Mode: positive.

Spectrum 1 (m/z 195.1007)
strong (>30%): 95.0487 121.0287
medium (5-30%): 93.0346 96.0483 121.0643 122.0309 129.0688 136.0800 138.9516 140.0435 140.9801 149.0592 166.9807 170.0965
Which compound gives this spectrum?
Tentative composition C11H15O3+. It comes off at 339 s.
Peaks: 93.0346 C6H5O+; 95.0487 C6H7O+; 121.0287 C7H5O2+ (C4H10O lost); 121.0643 C8H9O+ (C3H6O2 lost); 129.0688 C10H9+ (CH6O3 lost); 149.0592 C9H9O2+ (C2H6O lost)

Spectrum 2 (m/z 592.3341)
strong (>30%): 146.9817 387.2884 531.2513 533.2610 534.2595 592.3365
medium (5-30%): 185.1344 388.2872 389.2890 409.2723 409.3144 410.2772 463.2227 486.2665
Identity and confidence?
Tentatively the lipid LPC 22:5 (C30H52NO7P, [M+Na]+). This scan alone may not settle the call. It comes off at 369 s.
Peaks: 146.9817 C2H5NaO4P+; 185.1344 C14H17+; 388.2872 C24H38NO3+; 463.2227 C23H37NaO6P+; 486.2665 C24H41NO7P+; 533.2610 C27H43NaO7P+ (C3H9N lost); 534.2595 C26H42NNaO7P+ (C4H10 lost); 592.3365 precursor

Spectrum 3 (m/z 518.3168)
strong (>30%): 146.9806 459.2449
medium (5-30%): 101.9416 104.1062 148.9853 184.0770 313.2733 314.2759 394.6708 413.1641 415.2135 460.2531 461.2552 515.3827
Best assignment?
Tentatively the lipid LPC 16:0 (C24H50NO7P, [M+Na]+). It comes off at 376 s.
Peaks: 104.1062 C5H14NO+; 146.9806 C2H5NaO4P+; 184.0770 C12H10NO+; 313.2733 C19H37O3+; 459.2449 C21H41NaO7P+ (C3H9N lost)

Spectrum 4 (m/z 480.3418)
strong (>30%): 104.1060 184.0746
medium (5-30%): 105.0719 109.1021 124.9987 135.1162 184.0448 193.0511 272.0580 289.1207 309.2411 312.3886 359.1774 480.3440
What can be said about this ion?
Tentatively the lipid LPC O-16:1 (C24H50NO6P, [M+H]+). It comes off at 358 s.
Peaks: 104.1060 C5H14NO+; 109.1021 C8H13+; 124.9987 C2H6O4P+; 135.1162 C10H15+; 480.3440 precursor

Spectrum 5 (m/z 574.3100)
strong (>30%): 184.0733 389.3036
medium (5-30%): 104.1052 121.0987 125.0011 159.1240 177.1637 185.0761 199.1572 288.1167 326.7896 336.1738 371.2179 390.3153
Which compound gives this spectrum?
Tentatively the lipid LPS 22:4 (C28H48NO9P, [M+H]+). This scan alone may not settle the call. It comes off at 386 s.
Peaks: 104.1052 C5H14NO+; 125.0011 C2H6O4P+; 177.1637 C13H21+; 184.0733 C5H15NO4P+; 336.1738 C18H27NO3P+; 371.2179 C16H36O7P+; 389.3036 C25H41O3+; 390.3153 C21H45NO3P+

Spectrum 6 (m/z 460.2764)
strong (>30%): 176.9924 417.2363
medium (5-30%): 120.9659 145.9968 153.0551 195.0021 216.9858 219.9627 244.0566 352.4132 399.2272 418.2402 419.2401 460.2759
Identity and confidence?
Likely formula C21H44NO6P ([M+Na]+, ion C21H44NNaO6P+). This scan alone may not settle the call. It comes off at 384 s.
Peaks: 145.9968 C2H6NNaO3P+; 153.0551 C8H9O3+; 176.9924 C3H7NaO5P+; 195.0021 C3H9NaO6P+; 399.2272 C19H37NaO5P+ (C2H7NO lost); 417.2363 C19H39NaO6P+ (C2H5N lost); 460.2759 precursor

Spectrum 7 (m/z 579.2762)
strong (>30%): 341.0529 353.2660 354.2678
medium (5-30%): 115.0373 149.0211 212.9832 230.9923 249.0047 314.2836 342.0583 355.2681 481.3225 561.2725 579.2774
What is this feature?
Probably SQMG 16:0, C25H48O11S, as [M+Na]+. It comes off at 379 s.
Peaks: 561.2725 C25H46NaO10S+ (H2O lost); 579.2774 precursor

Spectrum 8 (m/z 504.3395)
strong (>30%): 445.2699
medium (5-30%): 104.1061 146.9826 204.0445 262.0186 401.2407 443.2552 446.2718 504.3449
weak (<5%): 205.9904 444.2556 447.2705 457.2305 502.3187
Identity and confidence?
Tentative composition C24H52NNaO6P+. Likely class: Glycerophospholipids. It comes off at 383 s.
Peaks: 104.1061 C5H14NO+; 401.2407 C19H39NaO5P+; 445.2699 C21H43NaO6P+ (C3H9N lost); 504.3449 precursor

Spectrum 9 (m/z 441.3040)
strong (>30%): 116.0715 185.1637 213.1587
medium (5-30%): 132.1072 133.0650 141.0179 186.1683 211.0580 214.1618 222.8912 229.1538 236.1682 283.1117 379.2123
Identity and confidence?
Likely formula C22H40N4O5 ([M+H]+, ion C22H41N4O5+). This scan alone may not settle the call. It comes off at 211 s.
Peaks: 116.0715 C5H10NO2+; 133.0650 C9H9O+; 141.0179 C6H5O4+; 185.1637 C10H21N2O+; 213.1587 C11H21N2O2+; 229.1538 C11H21N2O3+

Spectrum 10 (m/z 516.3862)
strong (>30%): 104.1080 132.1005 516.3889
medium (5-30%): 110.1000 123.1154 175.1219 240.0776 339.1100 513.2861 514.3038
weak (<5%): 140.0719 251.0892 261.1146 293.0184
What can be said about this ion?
[M+H]+ of C28H53NO7; a weak lead is LDGCC 18:1, CCCCCCCCC=CCCCCCCCC(=O)OCC(O)COC(OCC[N+](C)(C)C)C(=O)[O-] or something close to it. It comes off at 390 s.
Peaks: 104.1080 C5H14NO+; 123.1154 C9H15+; 132.1005 C6H14NO2+; 140.0719 C7H10NO2+; 251.0892 C13H15O5+; 516.3889 precursor
Structure candidates for C28H53NO7 [M+H]+, most likely first: LDGCC 18:1, CCCCCCCCC=CCCCCCCCC(=O)OCC(O)COC(OCC[N+](C)(C)C)C(=O)[O-], p=0.22; other, p=0.78

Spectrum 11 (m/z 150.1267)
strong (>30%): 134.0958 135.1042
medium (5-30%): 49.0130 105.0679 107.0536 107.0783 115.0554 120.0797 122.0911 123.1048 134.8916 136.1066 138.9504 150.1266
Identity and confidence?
Tentative composition C10H16N+. This scan alone may not settle the call. It comes off at 62 s.
Peaks: 120.0797 C8H10N+ (C2H6 lost); 134.0958 C9H12N+ (CH4 lost); 150.1266 precursor

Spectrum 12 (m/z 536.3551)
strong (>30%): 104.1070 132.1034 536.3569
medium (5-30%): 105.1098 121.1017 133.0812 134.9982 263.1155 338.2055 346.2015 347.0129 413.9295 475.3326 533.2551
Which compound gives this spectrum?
[M+H]+ of C30H49NO7; a weak lead is LDGCC 20:5, CCC=CCC=CCC=CCC=CCC=CCCCC(=O)OCC(O)COC(OCC[N+](C)(C)C)C(=O)[O-] or something close to it. This scan alone may not settle the call. It comes off at 359 s.
Peaks: 104.1070 C5H14NO+; 121.1017 C9H13+; 132.1034 C6H14NO2+; 346.2015 C20H28NO4+; 536.3569 precursor
Structure candidates for C30H49NO7 [M+H]+, most likely first: LDGCC 20:5, CCC=CCC=CCC=CCC=CCC=CCCCC(=O)OCC(O)COC(OCC[N+](C)(C)C)C(=O)[O-], p=0.12; other, p=0.88

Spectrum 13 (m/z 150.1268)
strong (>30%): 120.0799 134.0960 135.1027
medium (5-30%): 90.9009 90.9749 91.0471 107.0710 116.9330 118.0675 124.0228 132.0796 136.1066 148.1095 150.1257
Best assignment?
Tentative composition C10H16N+. This scan alone may not settle the call. It comes off at 96 s.
Peaks: 120.0799 C8H10N+ (C2H6 lost); 134.0960 C9H12N+ (CH4 lost)

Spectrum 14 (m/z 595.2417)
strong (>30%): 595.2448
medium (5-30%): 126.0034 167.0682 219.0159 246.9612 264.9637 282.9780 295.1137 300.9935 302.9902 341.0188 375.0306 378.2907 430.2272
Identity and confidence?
Tentative composition C28H45KO9P+. This ion alone may not settle the call. It comes off at 379 s.
Peaks: 167.0682 C9H11O3+; 264.9637 C9H7KO5P+; 295.1137 C22H15O+; 341.0188 C12H15KO7P+; 595.2448 precursor

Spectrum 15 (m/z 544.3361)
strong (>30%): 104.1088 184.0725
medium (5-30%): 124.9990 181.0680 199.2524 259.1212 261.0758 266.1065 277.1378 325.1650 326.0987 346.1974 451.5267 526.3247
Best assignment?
Tentatively the lipid LPC 20:4 (C28H50NO7P, [M+H]+). It comes off at 366 s.
Peaks: 104.1088 C5H14NO+; 124.9990 C2H6O4P+; 184.0725 C5H15NO4P+; 346.1974 C13H33NO7P+; 526.3247 C28H49NO6P+ (H2O lost)

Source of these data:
Organism or sample type: Acropora yongei
Instrument: maXis
Study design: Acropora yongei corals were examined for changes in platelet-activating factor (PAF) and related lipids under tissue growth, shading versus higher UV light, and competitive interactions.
Method: C18 UPLC, positive ESI, maXis Q-TOF
Extract: 70% methanol
Material: coral tissue extract
Data set: Coral response to environmental and endogenous stimuli
Repository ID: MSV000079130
